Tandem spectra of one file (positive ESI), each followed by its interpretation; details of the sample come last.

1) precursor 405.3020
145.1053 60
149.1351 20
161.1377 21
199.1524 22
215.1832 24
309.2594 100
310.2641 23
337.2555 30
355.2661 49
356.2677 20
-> Composition C25H41O4+; not identified further. This scan alone may not settle the call. Some main peaks are unassigned, so the spectrum may be mixed. Elutes at 6.7 min.

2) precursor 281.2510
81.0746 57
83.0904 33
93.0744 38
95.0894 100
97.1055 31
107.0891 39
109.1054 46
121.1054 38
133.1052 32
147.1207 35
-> Best ion formula, uncertain: C18H33O2+. This scan alone may not settle the call. Some main peaks are unassigned, so the spectrum may be mixed. Elutes at 6.8 min.

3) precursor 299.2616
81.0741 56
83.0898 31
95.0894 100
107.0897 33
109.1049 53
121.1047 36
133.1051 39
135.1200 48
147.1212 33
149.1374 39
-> Composition C18H35O3+; not identified further. This scan alone may not settle the call. Some main peaks are unassigned, so the spectrum may be mixed. Elutes at 6.8 min.

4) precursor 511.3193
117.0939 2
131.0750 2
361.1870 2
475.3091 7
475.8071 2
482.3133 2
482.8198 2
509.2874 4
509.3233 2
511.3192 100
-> Best ion formula, uncertain: C26H49NaO6P+. Another ion of the same compound would help confirm this. Elutes at 6.9 min.

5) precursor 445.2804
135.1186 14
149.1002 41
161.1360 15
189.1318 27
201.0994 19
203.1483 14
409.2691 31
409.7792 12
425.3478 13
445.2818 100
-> No confident match or formula. Elutes at 6.9 min.

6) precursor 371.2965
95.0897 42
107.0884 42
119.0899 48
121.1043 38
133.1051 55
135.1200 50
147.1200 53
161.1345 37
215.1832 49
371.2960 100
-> Best ion formula, uncertain: C25H39O2+. This scan alone may not settle the call. Some main peaks are unassigned, so the spectrum may be mixed. Elutes at 7.0 min.

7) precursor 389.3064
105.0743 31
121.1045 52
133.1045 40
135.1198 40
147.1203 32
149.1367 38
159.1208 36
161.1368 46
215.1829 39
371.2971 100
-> Composition C25H41O3+; not identified further. This scan alone may not settle the call. Some main peaks are unassigned, so the spectrum may be mixed. Elutes at 7.0 min.

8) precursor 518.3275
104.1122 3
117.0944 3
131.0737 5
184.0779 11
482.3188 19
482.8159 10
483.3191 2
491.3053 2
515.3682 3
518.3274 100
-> Best ion formula, uncertain: C26H49NO7P+. This scan alone may not settle the call. Elutes at 7.1 min.

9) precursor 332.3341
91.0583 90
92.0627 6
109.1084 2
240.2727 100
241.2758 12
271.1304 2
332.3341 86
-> Composition C23H42N+; not identified further. This scan alone may not settle the call. Some main peaks are unassigned, so the spectrum may be mixed. Elutes at 7.1 min.

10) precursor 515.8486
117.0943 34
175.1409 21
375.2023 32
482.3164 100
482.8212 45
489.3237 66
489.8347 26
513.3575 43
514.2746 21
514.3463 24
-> Not annotated. Elutes at 7.1 min.

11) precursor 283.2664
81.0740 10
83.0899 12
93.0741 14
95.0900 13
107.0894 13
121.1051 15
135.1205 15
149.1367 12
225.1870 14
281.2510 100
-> Best ion formula, uncertain: C18H35O2+. Some main peaks are unassigned, so the spectrum may be mixed. Elutes at 7.2 min.

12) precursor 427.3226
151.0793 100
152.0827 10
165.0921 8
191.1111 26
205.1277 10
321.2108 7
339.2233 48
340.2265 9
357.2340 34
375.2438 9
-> Likely formula C28H42O3 ([M+H]+, ion C28H43O3+). Some main peaks are unassigned, so the spectrum may be mixed. Elutes at 7.2 min.

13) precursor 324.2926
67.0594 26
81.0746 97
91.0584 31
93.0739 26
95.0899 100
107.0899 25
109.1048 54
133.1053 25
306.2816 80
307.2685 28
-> Composition C20H38NO2+; not identified further. This scan alone may not settle the call. Some main peaks are unassigned, so the spectrum may be mixed. Elutes at 7.3 min.

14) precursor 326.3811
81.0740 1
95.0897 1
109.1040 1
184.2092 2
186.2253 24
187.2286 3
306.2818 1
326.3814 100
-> Best ion formula, uncertain: C22H48N+. This scan alone may not settle the call. Elutes at 7.4 min.

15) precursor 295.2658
223.1729 5
225.1876 12 C14H25O2+ (C5H10 lost)
239.2033 5 C15H27O2+ (C4H8 lost)
295.2662 100 C19H35O2+ precursor
-> Best ion formula, uncertain: C19H35O2+. This scan alone may not settle the call. Elutes at 7.4 min.

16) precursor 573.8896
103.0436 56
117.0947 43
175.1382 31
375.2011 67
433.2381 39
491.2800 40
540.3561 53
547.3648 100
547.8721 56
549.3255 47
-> Not annotated. Elutes at 7.6 min.

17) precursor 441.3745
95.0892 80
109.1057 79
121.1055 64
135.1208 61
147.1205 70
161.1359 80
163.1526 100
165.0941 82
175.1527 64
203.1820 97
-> Composition C30H49O2+; not identified further. This scan alone may not settle the call. Some main peaks are unassigned, so the spectrum may be mixed. Elutes at 7.6 min.

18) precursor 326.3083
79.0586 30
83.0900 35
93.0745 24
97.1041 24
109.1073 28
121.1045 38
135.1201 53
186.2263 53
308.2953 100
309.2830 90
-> Likely formula C20H39NO2 ([M+H]+, ion C20H40NO2+). Elutes at 7.7 min.

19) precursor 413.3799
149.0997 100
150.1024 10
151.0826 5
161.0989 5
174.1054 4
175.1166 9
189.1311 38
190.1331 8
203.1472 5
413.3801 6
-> Best ion formula, uncertain: C29H49O+. This scan alone may not settle the call. Some main peaks are unassigned, so the spectrum may be mixed. Elutes at 8.0 min.

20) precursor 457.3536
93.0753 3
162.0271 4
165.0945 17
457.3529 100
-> Best ion formula, uncertain: C26H49O6+. This scan alone may not settle the call. Elutes at 8.0 min.

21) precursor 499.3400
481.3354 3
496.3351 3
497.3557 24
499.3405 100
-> Best ion formula, uncertain: C29H48NaO5+. This scan alone may not settle the call. Elutes at 8.1 min.

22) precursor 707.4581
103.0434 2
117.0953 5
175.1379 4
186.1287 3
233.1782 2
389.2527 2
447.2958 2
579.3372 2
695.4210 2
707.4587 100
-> Best ion formula, uncertain: C34H68NaO13+. This scan alone may not settle the call. Elutes at 8.1 min.

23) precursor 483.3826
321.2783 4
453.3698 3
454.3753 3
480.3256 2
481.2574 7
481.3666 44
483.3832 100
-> Best ion formula, uncertain: C30H52NaO3+. This scan alone may not settle the call. Elutes at 8.2 min.

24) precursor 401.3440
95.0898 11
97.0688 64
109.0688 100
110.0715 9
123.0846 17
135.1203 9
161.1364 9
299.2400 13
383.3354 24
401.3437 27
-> Likely formula C27H44O2 ([M+H]+, ion C27H45O2+). Some main peaks are unassigned, so the spectrum may be mixed. Elutes at 8.2 min.

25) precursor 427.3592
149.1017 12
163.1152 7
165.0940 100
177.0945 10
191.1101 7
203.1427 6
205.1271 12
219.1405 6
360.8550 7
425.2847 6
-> Composition C29H47O2+; not identified further. This scan alone may not settle the call. Some main peaks are unassigned, so the spectrum may be mixed. Elutes at 8.3 min.

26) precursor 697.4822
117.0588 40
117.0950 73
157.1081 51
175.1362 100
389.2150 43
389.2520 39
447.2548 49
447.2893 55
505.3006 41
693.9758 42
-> No annotation. Elutes at 8.7 min.

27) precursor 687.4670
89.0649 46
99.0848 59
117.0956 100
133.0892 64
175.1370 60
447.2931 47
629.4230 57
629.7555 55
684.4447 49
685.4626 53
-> No confident match or formula. Elutes at 8.9 min.

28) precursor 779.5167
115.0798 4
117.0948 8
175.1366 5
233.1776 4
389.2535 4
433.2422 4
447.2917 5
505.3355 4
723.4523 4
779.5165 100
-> Losses from the precursor: C4H8 to 723.4523. Elutes at 8.9 min.

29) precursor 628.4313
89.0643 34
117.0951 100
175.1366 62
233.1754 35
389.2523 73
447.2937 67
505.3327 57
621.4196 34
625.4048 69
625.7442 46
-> Likely siloxane background ion. This scan alone may not settle the call. Elutes at 9.0 min.

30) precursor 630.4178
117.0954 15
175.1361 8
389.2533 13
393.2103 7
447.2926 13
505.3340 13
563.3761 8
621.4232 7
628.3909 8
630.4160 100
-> Likely siloxane background ion. This scan alone may not settle the call. Elutes at 9.0 min.

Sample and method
Organism or sample type: Mus musculus
MS platform: impact
Preparation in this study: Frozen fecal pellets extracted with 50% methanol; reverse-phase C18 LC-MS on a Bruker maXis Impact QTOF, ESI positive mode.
Infection phase: post
Time: day 14 post-infection
Method: LC-MS C18 positive ESI, maXis Impact
Material: feces
Treatment: Trypanosoma cruzi infection (CL+Luc)
Health: Chagas disease (infected)
Extract: 50% methanol
Latitude and longitude as deposited: 32.84 N, 117.26 W
